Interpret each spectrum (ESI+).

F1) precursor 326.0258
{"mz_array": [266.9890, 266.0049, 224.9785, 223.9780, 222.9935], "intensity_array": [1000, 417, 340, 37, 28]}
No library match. Formula candidates: C12H12N3O4S2+ (96% of fragment height); C14H7F3NO5+ (90% of fragment height). The first would be C12H11N3O4S2 as [M+H]+. Assuming C12H12N3O4S2+: fragment formulas: 266.9890 C10H7N2O3S2+, 266.0049 C10H8N3O2S2+, 224.9785 C8H5N2O2S2+. Precursor loses C2H4O2 to 266.0049. Observed at 78.5 min.

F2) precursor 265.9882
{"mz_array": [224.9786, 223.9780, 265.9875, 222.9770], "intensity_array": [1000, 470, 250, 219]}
Reads as inorganic or metal-containing ion. Observed at 78.6 min.

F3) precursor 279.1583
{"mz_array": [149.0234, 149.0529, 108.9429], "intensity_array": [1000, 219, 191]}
Likely formula C16H22O4 ([M+H]+, ion C16H23O4+). Observed at 78.7 min.
Assigned peaks: m/z 149.0234 C8H5O3+
Chance of each structure for C16H22O4 [M+H]+: 0.26 Octyl hydrogen phthalate, CCCCCCCCOC(=O)c1ccccc1C(=O)O | 0.07 Diisobutyl phthalate, CC(C)COC(=O)c1ccccc1C(=O)OCC(C)C | 0.06 Dibutyl phthalate, CCCCOC(=O)c1ccccc1C(=O)OCCCC | 0.03 2-Methyl butyl propyl phthalate, CCCOC(=O)c1ccccc1C(=O)OCC(C)CC | 0.58 none of these

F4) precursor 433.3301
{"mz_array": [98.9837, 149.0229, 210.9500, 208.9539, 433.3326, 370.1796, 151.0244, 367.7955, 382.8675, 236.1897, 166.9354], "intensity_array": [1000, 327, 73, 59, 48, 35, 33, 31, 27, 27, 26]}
Tentative composition C27H45O4+. Some main peaks are unassigned, so the spectrum may be mixed. Observed at 78.7 min.

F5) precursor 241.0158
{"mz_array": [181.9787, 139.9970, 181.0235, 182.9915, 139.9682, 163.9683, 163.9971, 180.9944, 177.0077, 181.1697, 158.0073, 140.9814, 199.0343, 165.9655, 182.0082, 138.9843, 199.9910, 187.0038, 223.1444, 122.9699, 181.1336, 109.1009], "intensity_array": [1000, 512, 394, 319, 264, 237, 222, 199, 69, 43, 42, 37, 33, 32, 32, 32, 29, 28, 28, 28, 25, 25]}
Likely calcium adduct ion: CaC4H13N2O5S+. Observed at 78.9 min.

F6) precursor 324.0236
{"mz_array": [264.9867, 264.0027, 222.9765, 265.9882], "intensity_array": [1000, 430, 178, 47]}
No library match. Formula candidates: C8H16KNO8P+ (86% of fragment height). Precursor loses C2H4O2 to 264.0027. Observed at 79.2 min.

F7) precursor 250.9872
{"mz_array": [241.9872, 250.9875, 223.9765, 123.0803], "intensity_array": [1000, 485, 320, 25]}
Reads as inorganic or metal-containing ion. Observed at 79.3 min.

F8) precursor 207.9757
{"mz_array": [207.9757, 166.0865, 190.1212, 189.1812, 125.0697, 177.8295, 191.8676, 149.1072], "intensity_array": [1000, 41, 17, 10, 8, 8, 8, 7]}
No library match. No formula scored well. Observed at 79.3 min.

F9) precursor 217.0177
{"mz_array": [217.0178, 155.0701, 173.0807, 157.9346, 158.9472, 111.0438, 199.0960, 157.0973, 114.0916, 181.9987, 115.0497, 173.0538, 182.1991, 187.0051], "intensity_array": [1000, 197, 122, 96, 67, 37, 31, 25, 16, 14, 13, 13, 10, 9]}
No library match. No formula scored well. Small ions: 111.0438 C6H7O2+. Observed at 79.4 min.

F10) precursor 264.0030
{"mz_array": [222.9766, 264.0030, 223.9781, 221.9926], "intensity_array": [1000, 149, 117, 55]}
Reads as inorganic or metal-containing ion. Observed at 79.4 min.

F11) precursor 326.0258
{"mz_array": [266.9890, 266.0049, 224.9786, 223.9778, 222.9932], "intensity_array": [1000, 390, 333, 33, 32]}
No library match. Formula candidates: C14H7F3NO5+ (89% of fragment height). Precursor loses C2H4O2 to 266.0049. Observed at 79.5 min.

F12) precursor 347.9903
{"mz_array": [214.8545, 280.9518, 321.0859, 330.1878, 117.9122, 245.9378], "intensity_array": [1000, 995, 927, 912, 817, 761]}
Reads as inorganic or metal-containing ion. Observed at 79.6 min.

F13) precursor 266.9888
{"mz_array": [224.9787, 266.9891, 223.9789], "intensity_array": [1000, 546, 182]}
Reads as inorganic or metal-containing ion. Observed at 79.6 min.

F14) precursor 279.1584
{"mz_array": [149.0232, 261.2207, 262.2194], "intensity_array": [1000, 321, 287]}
Likely formula C16H22O4 ([M+H]+, ion C16H23O4+). Observed at 79.7 min.
Assigned peaks: m/z 149.0232 C8H5O3+
Chance of each structure for C16H22O4 [M+H]+: 0.26 Octyl hydrogen phthalate, CCCCCCCCOC(=O)c1ccccc1C(=O)O | 0.06 Dibutyl phthalate, CCCCOC(=O)c1ccccc1C(=O)OCCCC | 0.06 Diisobutyl phthalate, CC(C)COC(=O)c1ccccc1C(=O)OCC(C)C | 0.62 none of these

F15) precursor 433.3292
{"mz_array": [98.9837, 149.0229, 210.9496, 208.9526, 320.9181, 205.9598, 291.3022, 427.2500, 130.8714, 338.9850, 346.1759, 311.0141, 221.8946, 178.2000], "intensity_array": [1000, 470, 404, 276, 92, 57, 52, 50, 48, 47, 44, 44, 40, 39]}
Tentative composition C27H45O4+. A better scan would help confirm this. Some main peaks are unassigned, so the spectrum may be mixed. Observed at 79.7 min.

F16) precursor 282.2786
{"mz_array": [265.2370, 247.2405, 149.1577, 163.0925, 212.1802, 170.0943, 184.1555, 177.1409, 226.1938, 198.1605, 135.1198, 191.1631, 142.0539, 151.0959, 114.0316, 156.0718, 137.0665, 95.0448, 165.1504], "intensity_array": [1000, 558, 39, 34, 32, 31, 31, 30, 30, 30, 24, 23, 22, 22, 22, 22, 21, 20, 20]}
Tentative composition C18H36NO+. A better scan would help confirm this. Some main peaks are unassigned, so the spectrum may be mixed. Observed at 79.9 min.

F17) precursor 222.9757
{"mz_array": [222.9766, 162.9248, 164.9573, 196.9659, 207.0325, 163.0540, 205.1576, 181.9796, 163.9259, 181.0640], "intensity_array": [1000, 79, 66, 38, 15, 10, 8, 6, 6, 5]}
Reads as inorganic or metal-containing ion. Observed at 80.0 min.

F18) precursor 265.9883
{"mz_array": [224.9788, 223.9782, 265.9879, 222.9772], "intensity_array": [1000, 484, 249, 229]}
Reads as inorganic or metal-containing ion. Observed at 80.2 min.

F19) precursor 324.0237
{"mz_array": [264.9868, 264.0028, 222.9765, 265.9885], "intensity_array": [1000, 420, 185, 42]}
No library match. Formula candidates: C8H16KNO8P+ (79% of fragment height). Precursor loses C2H4O2 to 264.0028. Observed at 80.2 min.

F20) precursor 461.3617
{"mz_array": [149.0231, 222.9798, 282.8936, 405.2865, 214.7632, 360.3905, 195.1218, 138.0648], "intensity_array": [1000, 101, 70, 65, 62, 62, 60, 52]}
Tentative composition C29H49O4+. Observed at 80.2 min.
Assigned peaks: m/z 149.0231 C8H5O3+
Chance of each structure for C29H48O4 [M+H]+: 0.17 1-O-decyl 2-O-undecyl benzene-1,2-dicarboxylate, CCCCCCCCCCCOC(=O)c1ccccc1C(=O)OCCCCCCCCCC | 0.05 1-O-decyl 2-O-(9-methyldecyl) benzene-1,2-dicarboxylate, CCCCCCCCCCOC(=O)c1ccccc1C(=O)OCCCCCCCCC(C)C | 0.04 CCCCCCCCCCCCCCOC(=O)c1ccccc1C(=O)OC(C)CCC(C)C | 0.03 2-O-(8-methylnonyl) 1-O-undecyl benzene-1,2-dicarboxylate, CCCCCCCCCCCOC(=O)c1ccccc1C(=O)OCCCCCCCC(C)C | 0.71 none of these

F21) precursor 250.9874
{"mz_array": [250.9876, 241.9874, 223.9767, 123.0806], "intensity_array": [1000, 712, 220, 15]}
Reads as inorganic or metal-containing ion. Observed at 80.3 min.

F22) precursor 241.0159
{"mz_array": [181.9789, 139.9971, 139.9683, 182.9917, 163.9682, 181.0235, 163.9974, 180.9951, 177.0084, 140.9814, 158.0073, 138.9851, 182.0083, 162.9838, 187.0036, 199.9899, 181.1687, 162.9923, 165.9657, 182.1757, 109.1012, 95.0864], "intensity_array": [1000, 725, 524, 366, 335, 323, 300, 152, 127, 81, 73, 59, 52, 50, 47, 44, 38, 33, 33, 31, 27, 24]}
Likely calcium adduct ion: CaC4H13N2O5S+. Observed at 80.3 min.

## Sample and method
Organism or sample type: Homo sapiens
Mass spectrometer: LTQ Orbitrap Velos
Time: 3 hours
Method: lipidomics, positive mode
Material: Calu-3 2B4 cells
Treatment: MERS-CoV delta16 mutant infection
Project: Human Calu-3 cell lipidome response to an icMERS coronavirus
